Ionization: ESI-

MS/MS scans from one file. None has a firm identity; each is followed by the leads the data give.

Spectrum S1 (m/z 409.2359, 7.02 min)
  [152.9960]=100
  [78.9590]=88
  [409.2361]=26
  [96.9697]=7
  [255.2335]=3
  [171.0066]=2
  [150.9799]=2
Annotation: Likely the lipid LPA 16:0 (C19H39O7P, [M-H]-). (p = 0.84).
Peaks:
- 78.9590 = O3P-
- 96.9697 = H2O4P-
- 152.9960 = C3H6O5P-
- 409.2361 = C19H38O7P- (precursor)

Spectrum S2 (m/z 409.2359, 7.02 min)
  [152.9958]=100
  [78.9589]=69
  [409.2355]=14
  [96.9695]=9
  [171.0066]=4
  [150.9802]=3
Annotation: Likely the lipid LPA 16:0 (C19H39O7P, [M-H]-). (p = 0.84).
Peaks:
- 78.9589 = O3P-
- 96.9695 = H2O4P-
- 152.9958 = C3H6O5P-
- 409.2355 = C19H38O7P- (precursor)

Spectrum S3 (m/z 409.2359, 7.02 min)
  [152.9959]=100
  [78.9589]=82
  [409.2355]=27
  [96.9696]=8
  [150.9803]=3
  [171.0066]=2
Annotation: Likely the lipid LPA 16:0 (C19H39O7P, [M-H]-). (p = 0.84).
Peaks:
- 78.9589 = O3P-
- 96.9696 = H2O4P-
- 152.9959 = C3H6O5P-
- 409.2355 = C19H38O7P- (precursor)

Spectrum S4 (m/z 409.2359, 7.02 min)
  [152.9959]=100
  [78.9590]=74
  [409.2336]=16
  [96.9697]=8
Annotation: Likely the lipid LPA 16:0 (C19H39O7P, [M-H]-). (p = 0.84).
Peaks:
- 78.9590 = O3P-
- 96.9697 = H2O4P-
- 152.9959 = C3H6O5P-
- 409.2336 = C19H38O7P- (precursor)

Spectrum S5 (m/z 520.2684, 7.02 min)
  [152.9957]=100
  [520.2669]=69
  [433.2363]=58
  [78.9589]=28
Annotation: A weak lead: LPS 18:2, C24H44NO9P, [M-H]-. (p = 0.51).
Peaks:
- 78.9589 = O3P-
- 152.9957 = C3H6O5P-
- 433.2363 = C21H38O7P-
- 520.2669 = C24H43NO9P- (precursor)

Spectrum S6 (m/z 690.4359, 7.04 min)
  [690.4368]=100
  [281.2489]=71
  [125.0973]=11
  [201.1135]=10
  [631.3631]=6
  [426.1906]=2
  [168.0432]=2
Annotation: Ion formula probably C35H65NO10P-.
Peaks:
- 125.0973 = C8H13O-
- 201.1135 = C10H17O4-
- 281.2489 = C18H33O2-
- 631.3631 = C32H56O10P-
- 690.4368 = C35H65NO10P- (precursor)

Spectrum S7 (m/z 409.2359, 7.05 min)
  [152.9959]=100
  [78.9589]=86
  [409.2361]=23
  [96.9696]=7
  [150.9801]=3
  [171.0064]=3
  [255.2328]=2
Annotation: Likely the lipid LPA 16:0 (C19H39O7P, [M-H]-). (p = 0.84).
Peaks:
- 78.9589 = O3P-
- 96.9696 = H2O4P-
- 152.9959 = C3H6O5P-
- 409.2361 = C19H38O7P- (precursor)

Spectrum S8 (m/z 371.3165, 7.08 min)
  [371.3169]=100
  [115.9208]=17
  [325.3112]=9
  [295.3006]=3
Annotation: Composition C22H43O4-; not identified further.

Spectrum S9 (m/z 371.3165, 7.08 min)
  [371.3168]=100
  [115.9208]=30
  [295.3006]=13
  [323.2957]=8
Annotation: Composition C22H43O4-; not identified further.

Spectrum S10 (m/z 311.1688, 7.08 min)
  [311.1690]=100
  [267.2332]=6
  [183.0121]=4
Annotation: Composition C17H27O3S-; not identified further. A better scan would help confirm this.

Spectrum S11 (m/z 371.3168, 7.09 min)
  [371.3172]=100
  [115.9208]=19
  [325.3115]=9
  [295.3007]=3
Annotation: Composition C22H43O4-; not identified further.

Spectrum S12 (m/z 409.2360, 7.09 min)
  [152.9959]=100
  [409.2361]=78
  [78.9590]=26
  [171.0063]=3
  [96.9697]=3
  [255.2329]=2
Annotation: Likely the lipid LPA 16:0 (C19H39O7P, [M-H]-). (p = 0.84).
Peaks:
- 78.9590 = O3P-
- 152.9959 = C3H6O5P-
- 409.2361 = C19H38O7P- (precursor)

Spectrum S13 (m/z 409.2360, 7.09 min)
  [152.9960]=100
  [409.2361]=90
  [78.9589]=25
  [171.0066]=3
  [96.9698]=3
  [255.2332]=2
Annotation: Likely the lipid LPA 16:0 (C19H39O7P, [M-H]-). (p = 0.84).
Peaks:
- 78.9589 = O3P-
- 152.9960 = C3H6O5P-
- 409.2361 = C19H38O7P- (precursor)

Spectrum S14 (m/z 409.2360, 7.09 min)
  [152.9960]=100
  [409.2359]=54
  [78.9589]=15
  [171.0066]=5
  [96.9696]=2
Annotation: Likely the lipid LPA 16:0 (C19H39O7P, [M-H]-). (p = 0.84).
Peaks:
- 78.9589 = O3P-
- 152.9960 = C3H6O5P-
- 171.0066 = C3H8O6P-
- 409.2359 = C19H38O7P- (precursor)

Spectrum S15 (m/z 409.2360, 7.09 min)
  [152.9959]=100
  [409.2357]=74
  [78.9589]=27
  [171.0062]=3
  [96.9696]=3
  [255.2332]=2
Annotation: Likely the lipid LPA 16:0 (C19H39O7P, [M-H]-). (p = 0.84).
Peaks:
- 78.9589 = O3P-
- 152.9959 = C3H6O5P-
- 409.2357 = C19H38O7P- (precursor)

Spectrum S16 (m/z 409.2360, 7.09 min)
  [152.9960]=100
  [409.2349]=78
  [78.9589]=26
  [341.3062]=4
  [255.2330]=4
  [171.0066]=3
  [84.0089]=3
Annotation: Likely the lipid LPA 16:0 (C19H39O7P, [M-H]-). (p = 0.84).
Peaks:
- 78.9589 = O3P-
- 152.9960 = C3H6O5P-
- 255.2330 = C16H31O2-
- 409.2349 = C19H38O7P- (precursor)

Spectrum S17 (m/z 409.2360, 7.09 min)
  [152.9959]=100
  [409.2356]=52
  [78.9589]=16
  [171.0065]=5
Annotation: Likely the lipid LPA 16:0 (C19H39O7P, [M-H]-). (p = 0.84).
Peaks:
- 78.9589 = O3P-
- 152.9959 = C3H6O5P-
- 171.0065 = C3H8O6P-
- 409.2356 = C19H38O7P- (precursor)

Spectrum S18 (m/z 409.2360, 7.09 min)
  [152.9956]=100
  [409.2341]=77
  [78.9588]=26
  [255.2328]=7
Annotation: Likely the lipid LPA 16:0 (C19H39O7P, [M-H]-). (p = 0.84).
Peaks:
- 78.9588 = O3P-
- 152.9956 = C3H6O5P-
- 255.2328 = C16H31O2-
- 409.2341 = C19H38O7P- (precursor)

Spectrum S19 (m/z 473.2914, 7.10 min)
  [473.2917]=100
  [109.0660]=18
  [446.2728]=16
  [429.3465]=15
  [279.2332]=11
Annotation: Composition C28H41O6-; not identified further. A better scan would help confirm this.

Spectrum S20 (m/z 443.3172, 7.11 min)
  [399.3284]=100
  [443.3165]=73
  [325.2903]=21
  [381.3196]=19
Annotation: Ion C28H43O4-, likely [M-H]- of C28H44O4; structure open.

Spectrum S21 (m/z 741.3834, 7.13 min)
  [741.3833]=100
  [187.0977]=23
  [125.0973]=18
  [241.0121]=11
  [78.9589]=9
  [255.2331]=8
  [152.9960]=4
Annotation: Likely the lipid PI 25:1;O2 (C34H63O15P, [M-H]-). (p = 0.89).
Peaks:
- 78.9589 = O3P-
- 125.0973 = C8H13O-
- 152.9960 = C3H6O5P-
- 187.0977 = C9H15O4-
- 241.0121 = C6H10O8P-
- 255.2331 = C16H31O2-
- 741.3833 = C34H62O15P- (precursor)

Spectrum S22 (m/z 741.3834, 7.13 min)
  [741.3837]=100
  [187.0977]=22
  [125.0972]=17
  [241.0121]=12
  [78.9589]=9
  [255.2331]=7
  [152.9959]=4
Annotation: Likely the lipid PI 25:1;O2 (C34H63O15P, [M-H]-). (p = 0.89).
Peaks:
- 78.9589 = O3P-
- 125.0972 = C8H13O-
- 152.9959 = C3H6O5P-
- 187.0977 = C9H15O4-
- 241.0121 = C6H10O8P-
- 255.2331 = C16H31O2-
- 741.3837 = C34H62O15P- (precursor)

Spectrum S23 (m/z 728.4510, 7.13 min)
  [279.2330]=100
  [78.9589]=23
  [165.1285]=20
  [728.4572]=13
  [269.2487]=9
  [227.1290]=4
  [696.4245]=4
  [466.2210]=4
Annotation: A weak lead: PC 30:4;O2, C38H68NO10P, [M-H]-. (p = 0.56).
Peaks:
- 78.9589 = O3P-
- 165.1285 = C11H17O-
- 269.2487 = C17H33O2-
- 279.2330 = C18H31O2-
- 728.4572 = C38H67NO10P- (precursor)

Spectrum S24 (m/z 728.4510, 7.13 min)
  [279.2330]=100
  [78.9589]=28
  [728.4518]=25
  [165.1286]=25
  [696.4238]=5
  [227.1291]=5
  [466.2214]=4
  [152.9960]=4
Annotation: A weak lead: PC 30:4;O2, C38H68NO10P, [M-H]-. (p = 0.56).
Peaks:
- 78.9589 = O3P-
- 152.9960 = C3H6O5P-
- 165.1286 = C11H17O-
- 227.1291 = C12H19O4-
- 279.2330 = C18H31O2-
- 466.2214 = C20H37NO9P-
- 696.4238 = C37H63NO9P-
- 728.4518 = C38H67NO10P- (precursor)

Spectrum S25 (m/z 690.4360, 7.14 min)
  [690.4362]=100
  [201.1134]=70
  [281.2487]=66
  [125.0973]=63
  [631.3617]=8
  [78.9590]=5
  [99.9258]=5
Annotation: Ion formula probably C35H65NO10P-.
Peaks:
- 78.9590 = O3P-
- 125.0973 = C8H13O-
- 201.1134 = C10H17O4-
- 281.2487 = C18H33O2-
- 631.3617 = C32H56O10P-
- 690.4362 = C35H65NO10P- (precursor)

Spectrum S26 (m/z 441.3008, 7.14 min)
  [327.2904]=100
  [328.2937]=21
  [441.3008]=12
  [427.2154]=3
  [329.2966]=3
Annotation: Composition C28H41O4-; not identified further. A better scan would help confirm this.

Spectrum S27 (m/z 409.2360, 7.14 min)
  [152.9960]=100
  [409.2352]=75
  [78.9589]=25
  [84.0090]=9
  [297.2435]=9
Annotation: Likely the lipid LPA 16:0 (C19H39O7P, [M-H]-). (p = 0.77).
Peaks:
- 78.9589 = O3P-
- 152.9960 = C3H6O5P-
- 297.2435 = C18H33O3-
- 409.2352 = C19H38O7P- (precursor)

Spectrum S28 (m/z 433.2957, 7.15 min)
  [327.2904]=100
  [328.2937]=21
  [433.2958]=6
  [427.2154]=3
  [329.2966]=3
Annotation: Ion formula probably C26H41O5-.

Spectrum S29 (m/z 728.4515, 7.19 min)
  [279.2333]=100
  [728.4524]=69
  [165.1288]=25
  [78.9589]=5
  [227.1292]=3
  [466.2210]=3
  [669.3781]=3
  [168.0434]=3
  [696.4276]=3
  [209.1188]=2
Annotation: A weak lead: PC 30:4;O2, C38H68NO10P, [M-H]-. (p = 0.56).
Peaks:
- 78.9589 = O3P-
- 165.1288 = C11H17O-
- 279.2333 = C18H31O2-
- 728.4524 = C38H67NO10P- (precursor)

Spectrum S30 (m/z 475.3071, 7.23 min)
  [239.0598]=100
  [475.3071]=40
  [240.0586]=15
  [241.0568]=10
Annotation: Ion formula probably C28H43O6-. A better scan would help confirm this. Some main peaks are unassigned, so the spectrum may be mixed.
